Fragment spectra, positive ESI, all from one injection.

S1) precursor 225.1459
107.084; 100 "C8H11+" / 109.066; 35 / 109.099; 62 "C8H13+" / 119.086; 62 "C9H11+" / 123.079; 61 "C8H11O+" / 125.098; 57 / 127.077; 61 / 133.100; 34 / 135.079; 55 "C9H11O+ (C4H10O2 lost)" / 137.095; 174 "C9H13O+ (C4H8O2 lost)" / 138.104; 49 / 145.099; 51 "C11H13+ (C2H8O3 lost)" / 149.094; 50 "C10H13O+ (C3H8O2 lost)" / 165.128; 80 / 167.107; 54 "C10H15O2+ (C3H6O lost)" / 168.091; 34 / 185.114; 52 / 189.127; 151 "C13H17O+ (2 H2O lost)" / 207.107; 41 / 207.136; 999 "C13H19O2+ (H2O lost)" / 208.140; 212 / 225.144; 132
Annotation: Likely formula C13H20O3 ([M+H]+, ion C13H21O3+). A better scan would help confirm this. Estimated probability 0.78. Retention 186 s.

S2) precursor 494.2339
105.072; 62 / 107.049; 796 "C7H7O+" / 108.051; 80 / 115.051; 72 / 133.064; 416 "C9H9O+" / 143.061; 60 / 149.058; 102 "C9H9O2+" / 151.038; 153 "C8H7O3+" / 165.087; 157 / 177.089; 121 "C11H13O2+" / 181.049; 94 "C9H9O4+" / 191.108; 109 / 283.149; 125 "C22H19+" / 284.151; 76 "C14H22NO5+" / 294.107; 70 / 295.129; 161 / 297.148; 999 "C19H21O3+" / 298.150; 259 / 313.095; 68 / 315.158; 844 "C19H23O4+" / 316.162; 147 / 317.157; 68 "C15H25O7+"
Annotation: Tentatively O=C(CCc1ccc(O)cc1)CC(CCc1ccc(O)cc1)OC1OC(CO)C(O)C(O)C1O or a related isomer (C25H32O9, [M+NH4]+). Likely class: Diarylheptanoids. Estimated probability 0.58. Retention 190 s.
Ranked candidates for C25H32O9 [M+NH4]+: O=C(CCc1ccc(O)cc1)CC(CCc1ccc(O)cc1)OC1OC(CO)C(O)C(O)C1O (0.58); none of these (0.42)

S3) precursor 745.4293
109.100; 405 "C8H13+" / 135.117; 189 "C10H15+" / 137.093; 208 / 149.145; 104 / 163.134; 96 "C8H19O3+" / 193.157; 193 "C13H21O+" / 205.001; 100 / 211.169; 999 "C13H23O2+" / 212.171; 204 / 265.108; 150 "C14H17O5+" / 325.135; 96 / 363.176; 185 / 373.220; 663 "C19H33O7+" / 374.223; 297 / 392.195; 108 / 403.253; 116 / 561.698; 112 / 575.351; 100 / 594.642; 116 / 597.351; 108 "C28H53O13+" / 618.230; 104 / 743.305; 116
Annotation: Tentative composition C38H65O14+. This ion alone may not settle the call. Estimated probability 0.67. Retention 185 s.

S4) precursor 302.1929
91.052; 92 "C7H7+" / 119.082; 151 / 128.062; 99 / 141.089; 103 "C8H13O2+" / 167.105; 147 "C10H15O2+" / 169.085; 118 "C9H13O3+" / 183.103; 151 / 185.113; 95 / 197.116; 132 "C11H17O3+" / 207.134; 118 / 209.116; 878 "C12H17O3+ (C3H11NO2 lost)" / 211.106; 118 / 223.124; 103 / 231.135; 136 "C15H19O2+ (H9NO3 lost)" / 249.148; 808 "C15H21O3+ (2 H2O + NH3 lost)" / 251.160; 99 / 259.088; 165 / 266.141; 118 / 267.159; 999 "C15H23O4+ (H2O + NH3 lost)" / 268.163; 250 / 269.162; 132 / 300.190; 264
Annotation: Tentative composition C15H28NO5+. A better scan would help confirm this. Estimated probability 0.80. Retention 186 s.

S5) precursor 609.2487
181.049; 144 "C9H9O4+" / 199.070; 140 / 209.090; 137 / 211.076; 134 "C14H11O2+" / 223.070; 131 / 237.090; 345 "C16H13O2+" / 251.111; 160 "C10H19O7+" / 267.156; 335 "C15H23O4+" / 279.140; 370 "C12H23O7+" / 280.142; 214 / 297.147; 999 "C19H21O3+" / 298.156; 169 / 315.158; 278 "C19H23O4+" / 321.142; 121 / 325.208; 131 / 341.157; 124 "C17H25O7+" / 351.179; 137 "C19H27O6+" / 353.195; 128 "C19H29O6+" / 365.136; 456 / 366.142; 153 / 375.154; 134 / 381.171; 191
Annotation: Likely formula C30H40O13 ([M+H]+, ion C30H41O13+). A better scan would help confirm this. Estimated probability 0.87. Retention 189 s.

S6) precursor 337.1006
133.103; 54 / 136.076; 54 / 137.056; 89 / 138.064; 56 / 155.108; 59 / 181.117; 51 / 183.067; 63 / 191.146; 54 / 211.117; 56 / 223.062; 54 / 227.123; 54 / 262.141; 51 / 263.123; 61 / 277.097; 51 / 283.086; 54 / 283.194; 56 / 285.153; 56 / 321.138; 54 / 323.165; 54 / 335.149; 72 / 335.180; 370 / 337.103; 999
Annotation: Tentative composition C18H18NaO5+. This ion alone may not settle the call. Retention 188 s.

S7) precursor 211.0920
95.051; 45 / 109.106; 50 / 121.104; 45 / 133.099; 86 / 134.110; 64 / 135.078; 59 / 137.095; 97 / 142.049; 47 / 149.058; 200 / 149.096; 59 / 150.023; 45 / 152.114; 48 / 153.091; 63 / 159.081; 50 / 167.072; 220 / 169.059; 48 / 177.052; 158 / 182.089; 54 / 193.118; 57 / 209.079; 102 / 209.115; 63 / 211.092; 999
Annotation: Tentative composition C9H16NaO4+. The call may need more than this one scan. Retention 182 s.

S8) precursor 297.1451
97.032; 88 / 103.052; 110 "C8H7+" / 105.070; 246 "C8H9+" / 106.076; 102 / 107.048; 498 "C7H7O+" / 115.053; 91 "C9H7+" / 130.072; 74 / 133.065; 999 "C9H9O+" / 149.097; 102 "C10H13O+" / 164.110; 85 / 165.059; 79 / 177.091; 102 "C11H13O2+" / 191.108; 243 / 195.078; 74 "C14H11O+" / 196.115; 96 / 217.159; 119 / 245.154; 82 / 254.193; 74 / 257.250; 116 / 258.251; 74 / 262.155; 74 / 282.179; 173
Annotation: Tentative composition C19H21O3+. A better scan would help confirm this. Estimated probability 0.80. Retention 190 s.

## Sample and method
Source: Homo sapiens
Mass spectrometer: maXis
Study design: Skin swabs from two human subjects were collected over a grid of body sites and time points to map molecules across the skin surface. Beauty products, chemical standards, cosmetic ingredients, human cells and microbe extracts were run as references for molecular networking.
Material: skin swab
Dataset: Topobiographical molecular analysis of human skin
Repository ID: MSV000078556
